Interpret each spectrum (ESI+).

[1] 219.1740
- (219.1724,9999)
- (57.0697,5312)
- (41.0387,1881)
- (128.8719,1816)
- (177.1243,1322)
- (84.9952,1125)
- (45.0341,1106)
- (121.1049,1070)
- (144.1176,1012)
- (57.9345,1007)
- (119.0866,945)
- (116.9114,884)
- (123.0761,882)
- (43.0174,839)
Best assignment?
Likely formula C15H22O ([M+H]+, ion C15H23O+).

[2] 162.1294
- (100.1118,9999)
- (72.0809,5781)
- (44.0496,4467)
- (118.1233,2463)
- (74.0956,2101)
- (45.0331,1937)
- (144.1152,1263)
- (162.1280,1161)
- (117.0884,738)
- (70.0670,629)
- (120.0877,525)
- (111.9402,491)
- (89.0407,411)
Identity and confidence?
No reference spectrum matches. Formula: undetermined. Fragments with one fitting formula: 100.1118 C6H14N+, 74.0956 C4H12N+, 72.0809 C4H10N+, 44.0496 C2H6N+.

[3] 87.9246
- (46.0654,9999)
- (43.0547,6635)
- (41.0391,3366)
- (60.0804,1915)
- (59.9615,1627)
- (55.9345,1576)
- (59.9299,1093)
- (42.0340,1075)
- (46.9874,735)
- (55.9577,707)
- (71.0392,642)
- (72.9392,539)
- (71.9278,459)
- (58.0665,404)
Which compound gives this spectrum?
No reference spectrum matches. Formula: undetermined. Losses from the precursor: CO to 59.9299.

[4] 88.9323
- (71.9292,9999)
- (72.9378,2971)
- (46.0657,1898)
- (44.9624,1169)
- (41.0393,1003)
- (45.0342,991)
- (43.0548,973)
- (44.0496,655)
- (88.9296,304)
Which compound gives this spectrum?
Probably not a sample metabolite as such: iron adduct ion, FeHO2+.

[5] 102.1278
- (58.0658,9999) C3H8N+ (loss of C3H8)
- (74.0971,5878) C4H12N+ (loss of C2H4)
- (102.1286,4414) C6H16N+ precursor
- (46.0653,3571) C2H8N+ (loss of C4H8)
- (44.0500,2602) C2H6N+ (loss of C4H10)
- (72.0813,2383) C4H10N+ (loss of C2H6)
- (41.0395,1701) C3H5+ (loss of C3H11N)
- (46.0291,1457)
- (57.9344,1160)
- (72.9363,1065)
- (57.0601,799)
- (72.0456,531)
- (73.9365,494)
- (83.9295,405)
What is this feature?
[M+H]+ of C6H15N, probably Triethylamine, CCN(CC)CC. Likely class: Organonitrogen compounds.
Possible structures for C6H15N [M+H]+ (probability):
Triethylamine, CCN(CC)CC: 79%
none of these: 21%

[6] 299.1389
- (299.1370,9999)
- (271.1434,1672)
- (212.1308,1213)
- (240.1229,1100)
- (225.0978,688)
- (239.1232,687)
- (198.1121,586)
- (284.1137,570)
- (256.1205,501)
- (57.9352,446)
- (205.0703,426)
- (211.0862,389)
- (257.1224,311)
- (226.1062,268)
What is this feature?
Likely formula C17H18N2O3 ([M+H]+, ion C17H19N2O3+).

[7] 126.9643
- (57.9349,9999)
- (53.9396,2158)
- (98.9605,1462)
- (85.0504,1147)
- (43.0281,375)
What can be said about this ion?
Likely inorganic or metal-containing ion.

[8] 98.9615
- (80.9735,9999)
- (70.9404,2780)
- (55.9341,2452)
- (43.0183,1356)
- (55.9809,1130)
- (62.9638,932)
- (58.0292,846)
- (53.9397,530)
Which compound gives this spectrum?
Likely inorganic or metal-containing ion.

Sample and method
Species: Homo sapiens
MS platform: 6545 Q-TOF LC/MS
Title: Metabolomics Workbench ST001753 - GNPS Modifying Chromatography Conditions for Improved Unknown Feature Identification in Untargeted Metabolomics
Keywords: GNPS
Accession: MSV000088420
